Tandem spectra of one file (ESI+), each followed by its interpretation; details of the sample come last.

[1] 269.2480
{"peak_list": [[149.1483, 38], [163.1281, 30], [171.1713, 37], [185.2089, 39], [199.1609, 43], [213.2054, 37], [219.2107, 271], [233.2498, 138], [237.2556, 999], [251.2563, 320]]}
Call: Tentative composition C17H33O2+. RT = 21.7 min

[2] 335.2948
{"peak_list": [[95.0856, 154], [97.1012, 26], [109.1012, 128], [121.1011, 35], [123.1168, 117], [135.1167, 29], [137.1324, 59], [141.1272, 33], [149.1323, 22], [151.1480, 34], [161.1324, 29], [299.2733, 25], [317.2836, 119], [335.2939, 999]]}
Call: C22H39O2+; most likely C22H38O2 as [M+H]+. No structure assigned. (p = 0.85). RT = 21.2 min.
Annotated peaks: 95.0856 C7H11+; 97.1012 C7H13+; 109.1012 C8H13+; 121.1011 C9H13+; 123.1168 C9H15+; 135.1167 C10H15+; 137.1324 C10H17+; 141.1272 C9H17O+; 149.1323 C11H17+; 151.1480 C11H19+; 161.1324 C12H17+; 299.2733 C22H35+ loss of 2 H2O; 317.2836 C22H37O+ loss of H2O; 335.2939 C22H39O2+ (precursor)

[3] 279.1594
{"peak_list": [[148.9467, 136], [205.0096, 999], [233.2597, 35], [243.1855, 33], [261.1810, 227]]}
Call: Ion formula C16H23O4+; adduct and structure open. A better scan would help confirm this. Some main peaks are unassigned, so the spectrum may be mixed. RT = 20.8 min

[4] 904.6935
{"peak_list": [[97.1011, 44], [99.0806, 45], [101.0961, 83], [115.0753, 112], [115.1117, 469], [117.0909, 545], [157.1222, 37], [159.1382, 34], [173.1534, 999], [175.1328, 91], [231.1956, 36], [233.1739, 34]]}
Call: Tentative composition C46H98NO15+. (p = 0.66). RT = 21.9 min.
Annotated peaks: 97.1011 C7H13+; 99.0806 C6H11O+; 101.0961 C6H13O+; 115.0753 C6H11O2+; 115.1117 C7H15O+; 117.0909 C6H13O2+; 173.1534 C10H21O2+; 175.1328 C9H19O3+
Chance of each structure for C46H94O15 [M+NH4]+: CCCCOCC(C)OCC(C)OCC(C)OCC(C)OCC(C)OCC(C)OCC(C)OCC(C)OCC(C)OCC(C)OCC(C)OCC(C)OCC(C)OCC(C)O 0.43; CCCCOC(C)COC(C)COC(C)COC(C)COC(C)COC(C)COC(C)COC(C)COC(C)COC(C)COC(C)COC(C)COC(C)COC(C)CO 0.09; none of these 0.48

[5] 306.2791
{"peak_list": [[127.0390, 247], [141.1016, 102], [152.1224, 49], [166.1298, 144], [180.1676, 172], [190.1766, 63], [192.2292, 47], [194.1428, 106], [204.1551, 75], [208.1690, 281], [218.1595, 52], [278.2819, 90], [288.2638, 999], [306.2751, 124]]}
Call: C20H36NO+; most likely C20H35NO as [M+H]+. No structure assigned. Some main peaks are unassigned, so the spectrum may be mixed. RT = 21.3 min

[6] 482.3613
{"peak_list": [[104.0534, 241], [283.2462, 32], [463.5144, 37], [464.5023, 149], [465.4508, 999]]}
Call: Ion formula C24H53NO6P+; adduct and structure open. A better scan would help confirm this. Some main peaks are unassigned, so the spectrum may be mixed. RT = 21.4 min

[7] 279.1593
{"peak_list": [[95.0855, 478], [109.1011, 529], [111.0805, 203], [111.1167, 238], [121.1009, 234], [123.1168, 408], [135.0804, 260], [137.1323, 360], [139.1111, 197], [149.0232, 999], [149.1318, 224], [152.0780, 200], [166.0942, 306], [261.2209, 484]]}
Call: C16H23O4+; most likely C16H22O4 as [M+H]+. No structure assigned. Class: Benzene and substituted derivatives. (p = 0.93). RT = 21.8 min.
Annotated peaks: 95.0855 C7H11+; 109.1011 C8H13+; 111.0805 C7H11O+; 111.1167 C8H15+; 121.1009 C9H13+; 123.1168 C9H15+; 135.0804 C9H11O+; 137.1323 C10H17+; 139.1111 C9H15O+; 149.0232 C8H5O3+; 149.1318 C11H17+
Chance of each structure for C16H22O4 [M+H]+: Dibutyl phthalate, CCCCOC(=O)c1ccccc1C(=O)OCCCC 0.20; Diisobutyl phthalate, CC(C)COC(=O)c1ccccc1C(=O)OCC(C)C 0.11; MEHP, CCCCC(CC)COC(=O)c1ccccc1C(=O)O 0.06; Octyl hydrogen phthalate, CCCCCCCCOC(=O)c1ccccc1C(=O)O 0.04; none of these 0.59

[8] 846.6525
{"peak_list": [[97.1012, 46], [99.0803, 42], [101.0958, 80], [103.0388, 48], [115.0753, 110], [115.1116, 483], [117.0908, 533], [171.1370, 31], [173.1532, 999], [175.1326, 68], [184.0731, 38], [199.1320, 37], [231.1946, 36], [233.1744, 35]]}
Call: C43H92NO14+; most likely C43H88O14 as [M+NH4]+. No structure assigned. (p = 0.84). RT = 20.9 min.
Annotated peaks: 97.1012 C7H13+; 99.0803 C6H11O+; 101.0958 C6H13O+; 103.0388 C4H7O3+; 115.0753 C6H11O2+; 115.1116 C7H15O+; 117.0908 C6H13O2+; 173.1532 C10H21O2+; 175.1326 C9H19O3+
Chance of each structure for C43H88O14 [M+NH4]+: CCCCOCC(C)OCC(C)OCC(C)OCC(C)OCC(C)OCC(C)OCC(C)OCC(C)OCC(C)OCC(C)OCC(C)OCC(C)OCC(C)O (in silico) 0.17; CCCCOC(C)COC(C)COC(C)COC(C)COC(C)COC(C)COC(C)COC(C)COC(C)COC(C)COC(C)COC(C)COC(C)CO 0.09; none of these 0.74

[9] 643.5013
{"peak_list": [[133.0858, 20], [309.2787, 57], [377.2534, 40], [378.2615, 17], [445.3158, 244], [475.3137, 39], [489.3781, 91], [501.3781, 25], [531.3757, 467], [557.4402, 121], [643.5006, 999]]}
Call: Tentative formulas, best first: C39H67N2O5+, score 0.40. RT = 21.7 min

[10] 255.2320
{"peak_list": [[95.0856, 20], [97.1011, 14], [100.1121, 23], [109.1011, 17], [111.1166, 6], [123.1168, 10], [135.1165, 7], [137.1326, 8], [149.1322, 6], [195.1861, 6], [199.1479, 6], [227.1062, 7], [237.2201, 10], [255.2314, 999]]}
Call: Ion formula C16H31O2+; adduct and structure open. (p = 1.00). RT = 21.3 min.
Annotated peaks: 95.0856 C7H11+; 97.1011 C7H13+; 109.1011 C8H13+; 111.1166 C8H15+; 123.1168 C9H15+; 135.1165 C10H15+; 137.1326 C10H17+; 237.2201 C16H29O+ loss of H2O; 255.2314 C16H31O2+ (precursor)

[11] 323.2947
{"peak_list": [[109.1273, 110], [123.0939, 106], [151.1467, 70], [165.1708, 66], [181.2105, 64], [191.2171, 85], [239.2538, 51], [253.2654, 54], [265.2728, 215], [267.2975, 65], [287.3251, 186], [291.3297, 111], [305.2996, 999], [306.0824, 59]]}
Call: Ion formula C21H39O2+; adduct and structure open. A better scan would help confirm this. Some main peaks are unassigned, so the spectrum may be mixed. RT = 21.3 min

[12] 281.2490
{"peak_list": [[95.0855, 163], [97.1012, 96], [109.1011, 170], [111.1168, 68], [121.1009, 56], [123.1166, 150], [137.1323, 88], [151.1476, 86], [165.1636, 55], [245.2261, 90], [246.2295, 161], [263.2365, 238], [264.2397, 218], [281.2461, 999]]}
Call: Tentative composition C18H33O2+. (p = 0.73). RT = 21.6 min.
Annotated peaks: 95.0855 C7H11+; 97.1012 C7H13+; 109.1011 C8H13+; 111.1168 C8H15+; 121.1009 C9H13+; 123.1166 C9H15+; 137.1323 C10H17+; 151.1476 C11H19+; 165.1636 C12H21+; 245.2261 C18H29+ loss of 2 H2O; 263.2365 C18H31O+ loss of H2O; 281.2461 C18H33O2+ (precursor)

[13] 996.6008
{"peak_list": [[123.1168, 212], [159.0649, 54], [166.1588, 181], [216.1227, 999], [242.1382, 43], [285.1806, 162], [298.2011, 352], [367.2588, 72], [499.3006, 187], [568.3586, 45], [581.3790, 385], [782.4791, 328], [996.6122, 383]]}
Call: Fragments with one fitting formula: 166.1588 C11H20N+, 123.1168 C9H15+. RT = 21.0 min

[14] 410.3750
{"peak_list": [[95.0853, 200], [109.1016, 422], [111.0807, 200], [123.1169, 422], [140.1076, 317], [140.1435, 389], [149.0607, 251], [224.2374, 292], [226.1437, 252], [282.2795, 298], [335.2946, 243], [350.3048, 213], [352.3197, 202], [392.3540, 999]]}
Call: Fragments with one fitting formula: 140.1435 C9H18N+, 140.1076 C8H14NO+, 123.1169 C9H15+, 111.0807 C7H11O+, 109.1016 C8H13+, 95.0853 C7H11+. RT = 21.1 min

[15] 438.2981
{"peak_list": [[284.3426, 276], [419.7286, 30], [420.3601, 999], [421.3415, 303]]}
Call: Ion formula C21H45NO6P+; adduct and structure open. A better scan would help confirm this. Some main peaks are unassigned, so the spectrum may be mixed. RT = 21.8 min

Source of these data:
Source: Homo sapiens
Acquired on: LTQ Orbitrap Velos
This injection: material: primary lung fibroblasts; time: 36 h; method: lipidomics LC-MS/MS, HSST3 column, positive mode; treatment: icMERS-CoV infection
Dataset: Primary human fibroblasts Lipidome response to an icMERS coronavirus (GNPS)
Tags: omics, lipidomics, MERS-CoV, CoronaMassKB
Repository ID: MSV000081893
